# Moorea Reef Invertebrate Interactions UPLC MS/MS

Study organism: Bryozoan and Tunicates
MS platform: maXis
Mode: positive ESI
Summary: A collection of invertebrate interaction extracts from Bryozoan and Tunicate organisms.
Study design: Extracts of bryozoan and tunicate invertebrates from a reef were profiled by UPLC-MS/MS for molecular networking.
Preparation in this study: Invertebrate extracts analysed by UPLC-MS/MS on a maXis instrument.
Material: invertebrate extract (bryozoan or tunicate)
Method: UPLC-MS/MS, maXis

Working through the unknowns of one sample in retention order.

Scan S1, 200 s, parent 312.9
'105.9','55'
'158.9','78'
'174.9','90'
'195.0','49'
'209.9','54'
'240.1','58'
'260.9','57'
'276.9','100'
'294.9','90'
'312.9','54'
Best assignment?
Reads as inorganic or metal-containing ion.

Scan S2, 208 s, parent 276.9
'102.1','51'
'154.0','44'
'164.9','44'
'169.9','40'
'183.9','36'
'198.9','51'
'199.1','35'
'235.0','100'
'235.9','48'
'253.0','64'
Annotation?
Reads as inorganic or metal-containing ion.

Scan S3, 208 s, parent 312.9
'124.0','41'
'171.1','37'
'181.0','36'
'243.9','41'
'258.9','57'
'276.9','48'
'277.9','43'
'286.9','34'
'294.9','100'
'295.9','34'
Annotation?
Reads as inorganic or metal-containing ion.

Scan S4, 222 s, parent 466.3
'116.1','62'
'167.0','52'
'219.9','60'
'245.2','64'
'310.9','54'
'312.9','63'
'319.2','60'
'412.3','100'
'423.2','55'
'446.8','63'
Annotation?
Ion formula probably C26H44NO6+.

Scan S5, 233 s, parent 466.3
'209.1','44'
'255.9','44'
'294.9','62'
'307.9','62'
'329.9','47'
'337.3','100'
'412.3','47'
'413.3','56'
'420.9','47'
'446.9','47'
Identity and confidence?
Ion formula probably C26H44NO6+. This scan alone may not settle the call.

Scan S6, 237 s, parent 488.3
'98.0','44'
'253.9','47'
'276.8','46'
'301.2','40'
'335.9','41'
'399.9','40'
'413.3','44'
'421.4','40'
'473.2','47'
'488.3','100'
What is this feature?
Ion formula probably C26H43NNaO6+. Another ion of the same compound would help confirm this.

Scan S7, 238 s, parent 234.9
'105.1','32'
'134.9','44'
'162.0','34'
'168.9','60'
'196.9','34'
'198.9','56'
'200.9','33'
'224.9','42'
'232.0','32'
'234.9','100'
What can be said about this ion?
Reads as inorganic or metal-containing ion.

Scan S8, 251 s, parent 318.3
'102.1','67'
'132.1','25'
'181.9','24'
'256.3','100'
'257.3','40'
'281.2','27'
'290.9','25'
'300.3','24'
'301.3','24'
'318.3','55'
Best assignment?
Ion formula probably C18H40NO3+.

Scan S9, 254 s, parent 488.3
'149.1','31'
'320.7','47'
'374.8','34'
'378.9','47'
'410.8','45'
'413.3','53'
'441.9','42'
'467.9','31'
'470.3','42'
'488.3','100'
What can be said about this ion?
Ion formula C26H43NNaO6+; adduct and structure open. Another ion of the same compound would help confirm this.

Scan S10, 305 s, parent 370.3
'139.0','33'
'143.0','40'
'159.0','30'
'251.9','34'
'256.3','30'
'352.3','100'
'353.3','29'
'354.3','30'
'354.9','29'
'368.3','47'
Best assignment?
Ion formula probably C22H44NO3+.

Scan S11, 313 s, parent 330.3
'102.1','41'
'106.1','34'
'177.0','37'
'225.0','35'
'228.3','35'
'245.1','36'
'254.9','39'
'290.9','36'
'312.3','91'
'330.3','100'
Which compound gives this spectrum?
Ion formula probably C20H44NO2+.

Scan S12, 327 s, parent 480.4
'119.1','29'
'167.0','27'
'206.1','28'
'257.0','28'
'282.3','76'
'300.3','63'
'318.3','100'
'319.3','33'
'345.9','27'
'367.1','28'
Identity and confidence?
Probably HexSPB 18:0;O3, C24H49NO8, as [M+H]+.

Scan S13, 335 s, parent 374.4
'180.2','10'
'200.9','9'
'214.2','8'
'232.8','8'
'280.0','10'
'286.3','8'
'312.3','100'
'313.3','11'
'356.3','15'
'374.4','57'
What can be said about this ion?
Tentatively 2-[hexadecyl-[2-(2-hydroxyethoxy)ethyl]amino]ethanol, CCCCCCCCCCCCCCCCN(CCO)CCOCCO or a related isomer (C22H47NO3, [M+H]+). This scan alone may not settle the call.
Candidates for C22H47NO3 [M+H]+, with the chance of each: 2-[hexadecyl-[2-(2-hydroxyethoxy)ethyl]amino]ethanol, CCCCCCCCCCCCCCCCN(CCO)CCOCCO (0.60); something else (0.40)

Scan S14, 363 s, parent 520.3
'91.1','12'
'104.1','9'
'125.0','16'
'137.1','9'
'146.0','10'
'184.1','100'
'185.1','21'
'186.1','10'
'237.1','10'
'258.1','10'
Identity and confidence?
A weak lead: LPC 18:2, C26H50NO7P, [M+H]+.

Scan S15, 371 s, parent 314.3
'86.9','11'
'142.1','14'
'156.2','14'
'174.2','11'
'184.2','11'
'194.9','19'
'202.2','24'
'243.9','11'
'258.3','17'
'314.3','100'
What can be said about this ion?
Ion formula probably C20H44NO+.

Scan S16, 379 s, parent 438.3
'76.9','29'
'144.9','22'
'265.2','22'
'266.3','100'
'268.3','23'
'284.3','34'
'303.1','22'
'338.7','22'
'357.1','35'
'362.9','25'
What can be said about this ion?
Ion formula probably C21H45NO6P+. This scan alone may not settle the call.

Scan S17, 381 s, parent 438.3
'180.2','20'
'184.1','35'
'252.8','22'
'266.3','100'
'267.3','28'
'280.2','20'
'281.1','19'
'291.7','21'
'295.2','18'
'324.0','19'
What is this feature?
Ion formula probably C21H45NO6P+. This scan alone may not settle the call.

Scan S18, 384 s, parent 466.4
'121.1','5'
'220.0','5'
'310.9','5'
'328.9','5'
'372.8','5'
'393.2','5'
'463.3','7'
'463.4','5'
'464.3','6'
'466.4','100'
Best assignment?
Ion formula C26H53NNaO4+; adduct and structure open. Another ion of the same compound would help confirm this.

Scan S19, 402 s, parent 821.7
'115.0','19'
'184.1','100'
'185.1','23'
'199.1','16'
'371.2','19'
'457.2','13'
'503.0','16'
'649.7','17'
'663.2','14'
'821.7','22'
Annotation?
A weak lead: PC 37:0, C45H90NO8P, [M+NH4]+.

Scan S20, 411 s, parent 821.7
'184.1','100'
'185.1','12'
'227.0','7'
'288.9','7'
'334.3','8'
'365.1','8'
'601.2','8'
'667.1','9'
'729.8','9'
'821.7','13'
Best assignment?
A weak lead: PC 37:0, C45H90NO8P, [M+NH4]+.

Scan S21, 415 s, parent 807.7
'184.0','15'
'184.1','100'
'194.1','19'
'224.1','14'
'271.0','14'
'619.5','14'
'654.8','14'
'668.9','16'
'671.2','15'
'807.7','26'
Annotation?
Likely formula C44H88NO8P ([M+NH4]+, ion C44H92N2O8P+).

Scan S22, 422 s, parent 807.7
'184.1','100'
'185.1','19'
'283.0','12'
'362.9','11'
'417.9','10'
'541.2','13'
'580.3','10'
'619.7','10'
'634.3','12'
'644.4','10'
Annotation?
Likely formula C44H88NO8P ([M+NH4]+, ion C44H92N2O8P+).

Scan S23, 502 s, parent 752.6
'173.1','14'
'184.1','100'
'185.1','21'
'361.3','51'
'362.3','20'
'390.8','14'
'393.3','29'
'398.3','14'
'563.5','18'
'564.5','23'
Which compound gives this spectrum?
Ion formula probably C43H79NO7P+.

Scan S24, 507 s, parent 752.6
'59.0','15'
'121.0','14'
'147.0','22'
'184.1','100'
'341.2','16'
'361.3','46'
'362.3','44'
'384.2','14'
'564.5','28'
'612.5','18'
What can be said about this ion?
Ion formula probably C43H79NO7P+.

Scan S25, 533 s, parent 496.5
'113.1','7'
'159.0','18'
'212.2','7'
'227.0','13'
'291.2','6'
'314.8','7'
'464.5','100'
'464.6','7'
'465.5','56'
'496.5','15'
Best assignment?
Ion formula probably C32H66NO2+.

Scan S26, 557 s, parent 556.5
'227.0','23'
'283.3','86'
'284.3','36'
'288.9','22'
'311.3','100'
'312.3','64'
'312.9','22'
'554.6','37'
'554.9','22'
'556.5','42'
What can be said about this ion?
Ion formula probably C34H70NO4+.

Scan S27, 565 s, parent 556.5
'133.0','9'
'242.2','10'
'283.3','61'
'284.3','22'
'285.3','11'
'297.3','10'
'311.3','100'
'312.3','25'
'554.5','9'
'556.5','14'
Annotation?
Tentatively FAHFA 34:0, CCCCCCCCCCCCCCCC(=O)OC(CCCCCCCCC)CCCCCCCC(=O)O or a related isomer (C34H66O4, [M+NH4]+).

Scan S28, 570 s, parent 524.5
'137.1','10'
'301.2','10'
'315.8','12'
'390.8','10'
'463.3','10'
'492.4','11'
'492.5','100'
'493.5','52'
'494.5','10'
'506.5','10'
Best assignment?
Ion formula probably C34H70NO2+. This scan alone may not settle the call.

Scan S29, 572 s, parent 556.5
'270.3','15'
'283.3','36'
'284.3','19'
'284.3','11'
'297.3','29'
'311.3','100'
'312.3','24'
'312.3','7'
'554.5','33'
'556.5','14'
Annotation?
Ion formula probably C34H70NO4+.

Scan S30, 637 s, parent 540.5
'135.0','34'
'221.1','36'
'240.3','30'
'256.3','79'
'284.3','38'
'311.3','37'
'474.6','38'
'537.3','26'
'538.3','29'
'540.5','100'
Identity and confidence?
Ion formula probably C34H70NO3+.
